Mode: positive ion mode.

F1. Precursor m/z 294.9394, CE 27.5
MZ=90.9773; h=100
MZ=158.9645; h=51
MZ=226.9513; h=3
Reads as inorganic or metal-containing ion. Retention 10.6 min.

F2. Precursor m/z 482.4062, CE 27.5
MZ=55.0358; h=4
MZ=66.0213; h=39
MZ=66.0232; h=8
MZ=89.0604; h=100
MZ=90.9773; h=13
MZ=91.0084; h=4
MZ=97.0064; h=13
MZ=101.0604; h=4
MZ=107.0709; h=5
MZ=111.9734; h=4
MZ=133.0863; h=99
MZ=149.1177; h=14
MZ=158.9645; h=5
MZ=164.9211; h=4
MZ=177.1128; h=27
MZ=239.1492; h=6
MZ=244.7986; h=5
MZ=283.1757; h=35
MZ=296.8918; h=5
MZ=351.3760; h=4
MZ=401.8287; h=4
Likely formula C25H52O7 ([M+NH4]+, ion C25H56NO7+). Class: Organooxygen compounds. Retention 10.6 min.
Structure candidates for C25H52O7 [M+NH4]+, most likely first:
  CCCCCCCCCCCCCOCCOCCOCCOCCOCCOCCO 0.27
  CCCCCCCCCCCC(C)OCCOCCOCCOCCOCCOCCO (in silico) 0.08
  not listed 0.65
Assigned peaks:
  107.0709 C4H11O3+
  149.1177 C7H17O3+
  239.1492 C10H23O6+
  283.1757 C12H27O7+ (C13H29N lost)

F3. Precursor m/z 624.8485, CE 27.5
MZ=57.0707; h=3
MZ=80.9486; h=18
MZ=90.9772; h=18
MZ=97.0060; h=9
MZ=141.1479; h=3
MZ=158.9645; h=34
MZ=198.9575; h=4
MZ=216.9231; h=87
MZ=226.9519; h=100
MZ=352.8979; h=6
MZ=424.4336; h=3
Reads as inorganic or metal-containing ion. Retention 10.6 min.

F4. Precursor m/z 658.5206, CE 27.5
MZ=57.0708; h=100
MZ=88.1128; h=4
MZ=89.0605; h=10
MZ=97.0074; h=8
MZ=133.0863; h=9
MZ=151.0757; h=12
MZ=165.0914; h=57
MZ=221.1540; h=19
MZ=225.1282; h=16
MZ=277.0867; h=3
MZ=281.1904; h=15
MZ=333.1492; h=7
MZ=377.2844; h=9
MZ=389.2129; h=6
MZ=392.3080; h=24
By mass alone: 165.0914 C10H13O2+, 151.0757 C9H11O2+, 133.0863 C6H13O3+. Retention 10.6 min.

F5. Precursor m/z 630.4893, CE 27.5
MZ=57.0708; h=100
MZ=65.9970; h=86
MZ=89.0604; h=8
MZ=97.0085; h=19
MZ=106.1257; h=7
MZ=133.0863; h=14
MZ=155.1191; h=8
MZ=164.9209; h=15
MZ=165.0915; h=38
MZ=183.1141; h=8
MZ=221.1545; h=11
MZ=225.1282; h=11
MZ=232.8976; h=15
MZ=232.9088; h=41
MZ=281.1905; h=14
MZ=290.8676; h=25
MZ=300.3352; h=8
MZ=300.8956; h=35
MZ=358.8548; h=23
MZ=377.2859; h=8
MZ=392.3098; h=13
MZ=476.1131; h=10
By mass alone: 165.0915 C10H13O2+, 133.0863 C6H13O3+, 89.0604 C4H9O2+. Retention 10.6 min.

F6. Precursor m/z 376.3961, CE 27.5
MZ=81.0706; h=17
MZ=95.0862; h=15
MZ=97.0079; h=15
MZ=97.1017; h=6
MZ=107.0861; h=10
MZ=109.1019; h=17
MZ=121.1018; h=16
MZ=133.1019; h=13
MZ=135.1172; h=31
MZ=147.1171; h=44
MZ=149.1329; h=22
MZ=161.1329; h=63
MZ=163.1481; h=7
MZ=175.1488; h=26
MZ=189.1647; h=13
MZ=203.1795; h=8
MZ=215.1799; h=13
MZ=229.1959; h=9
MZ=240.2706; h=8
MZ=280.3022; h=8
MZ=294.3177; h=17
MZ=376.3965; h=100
By mass alone: 163.1481 C12H19+, 161.1329 C12H17+, 149.1329 C11H17+, 147.1171 C11H15+, 135.1172 C10H15+, 133.1019 C10H13+, 121.1018 C9H13+, 109.1019 C8H13+, 107.0861 C8H11+, 97.1017 C7H13+, 95.0862 C7H11+. Retention 10.6 min.

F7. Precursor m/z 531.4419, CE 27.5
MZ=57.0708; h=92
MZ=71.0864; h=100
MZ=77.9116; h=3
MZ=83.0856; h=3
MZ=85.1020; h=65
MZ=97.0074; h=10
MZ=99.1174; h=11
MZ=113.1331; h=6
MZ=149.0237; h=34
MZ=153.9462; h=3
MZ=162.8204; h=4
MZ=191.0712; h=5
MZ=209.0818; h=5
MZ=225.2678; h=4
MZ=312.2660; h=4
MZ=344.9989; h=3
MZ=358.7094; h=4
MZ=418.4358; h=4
Best ion formula, uncertain: C34H59O4+. Class: Benzene and substituted derivatives. Retention 10.6 min.
Assigned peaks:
  57.0708 C4H9+
  71.0864 C5H11+
  85.1020 C6H13+
  99.1174 C7H15+
  113.1331 C8H17+
  149.0237 C8H5O3+
  191.0712 C11H11O3+
  209.0818 C11H13O4+

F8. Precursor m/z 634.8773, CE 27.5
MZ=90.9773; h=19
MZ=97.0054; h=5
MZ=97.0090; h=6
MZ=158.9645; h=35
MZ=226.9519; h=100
Reads as inorganic or metal-containing ion. Retention 10.6 min.

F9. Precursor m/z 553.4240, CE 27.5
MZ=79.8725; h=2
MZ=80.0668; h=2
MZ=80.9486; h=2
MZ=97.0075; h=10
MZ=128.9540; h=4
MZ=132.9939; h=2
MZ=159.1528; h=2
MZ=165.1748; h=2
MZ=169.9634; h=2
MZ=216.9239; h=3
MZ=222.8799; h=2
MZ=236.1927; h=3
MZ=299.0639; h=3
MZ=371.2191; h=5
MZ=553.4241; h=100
Best ion formula, uncertain: C34H58NaO4+. Another ion of the same compound would help confirm this. Retention 10.6 min.

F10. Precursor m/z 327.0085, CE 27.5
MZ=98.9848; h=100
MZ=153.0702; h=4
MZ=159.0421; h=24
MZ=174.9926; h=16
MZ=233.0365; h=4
Best ion formula, uncertain: C9H19Cl3O4P+. Retention 10.6 min.

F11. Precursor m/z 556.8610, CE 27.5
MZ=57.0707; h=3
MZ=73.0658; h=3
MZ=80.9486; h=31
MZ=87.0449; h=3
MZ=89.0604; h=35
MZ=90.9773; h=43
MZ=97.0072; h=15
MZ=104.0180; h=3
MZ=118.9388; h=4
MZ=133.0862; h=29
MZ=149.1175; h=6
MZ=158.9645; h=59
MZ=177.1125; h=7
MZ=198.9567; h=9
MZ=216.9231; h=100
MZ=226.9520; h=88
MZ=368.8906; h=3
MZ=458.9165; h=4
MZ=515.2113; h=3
Reads as inorganic or metal-containing ion. Retention 10.7 min.

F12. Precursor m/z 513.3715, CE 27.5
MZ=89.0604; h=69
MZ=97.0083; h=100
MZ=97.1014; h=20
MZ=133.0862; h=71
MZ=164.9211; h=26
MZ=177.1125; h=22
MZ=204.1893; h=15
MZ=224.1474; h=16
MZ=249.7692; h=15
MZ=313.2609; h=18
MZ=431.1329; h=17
Composition C31H54KO3+; not identified further. Another ion of the same compound would help confirm this. Much of the strong signal is not assigned to this ion. Retention 10.7 min.

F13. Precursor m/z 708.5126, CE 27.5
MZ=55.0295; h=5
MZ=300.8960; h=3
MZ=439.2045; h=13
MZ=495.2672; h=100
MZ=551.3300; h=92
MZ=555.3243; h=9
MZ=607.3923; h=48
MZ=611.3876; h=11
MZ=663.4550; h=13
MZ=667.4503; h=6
Losses from the precursor: C2H7N to 663.4550. By mass alone: 55.0295 C2H3N2+. Candidate ion formulas, none certain: C44H71NO4P+ (67% of fragment height). Retention 10.7 min.

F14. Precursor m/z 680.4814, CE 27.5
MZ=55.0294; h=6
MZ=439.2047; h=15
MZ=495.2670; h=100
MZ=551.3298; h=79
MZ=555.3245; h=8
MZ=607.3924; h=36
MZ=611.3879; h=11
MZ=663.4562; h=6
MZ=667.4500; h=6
Tentatively Tris(2,4-di-tert-butylphenyl)phosphate, CC(C)(C)c1ccc(OP(=O)(Oc2ccc(C(C)(C)C)cc2C(C)(C)C)Oc2ccc(C(C)(C)C)cc2C(C)(C)C)c(C(C)(C)C)c1 (C42H63O4P, [M+NH4]+). Class: Organic phosphoric acids and derivatives. Retention 10.7 min.
Structure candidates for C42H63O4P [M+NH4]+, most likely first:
  Tris(2,4-di-tert-butylphenyl)phosphate, CC(C)(C)c1ccc(OP(=O)(Oc2ccc(C(C)(C)C)cc2C(C)(C)C)Oc2ccc(C(C)(C)C)cc2C(C)(C)C)c(C(C)(C)C)c1 0.64
  not listed 0.36
Assigned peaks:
  439.2047 C26H32O4P+
  495.2670 C30H40O4P+ (C12H27N lost)
  551.3298 C34H48O4P+ (C8H19N lost)
  607.3924 C38H56O4P+ (C4H11N lost)
  663.4562 C42H64O4P+ (NH3 lost)

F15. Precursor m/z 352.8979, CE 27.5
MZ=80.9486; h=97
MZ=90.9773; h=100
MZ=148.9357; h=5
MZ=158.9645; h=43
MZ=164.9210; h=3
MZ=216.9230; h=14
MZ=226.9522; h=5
Reads as inorganic or metal-containing ion. Retention 10.7 min.

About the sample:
Species: Homo sapiens
MS platform: Thermo Q Exactive Orbitrap
Sample: material: Adipocyte spheroids; time: day 0; strain: TERT-hWA; treatment: adipogenic differentiation cocktail; extract: hexane phase; method: hexane phase; reversed phase C18; positive mode
Title: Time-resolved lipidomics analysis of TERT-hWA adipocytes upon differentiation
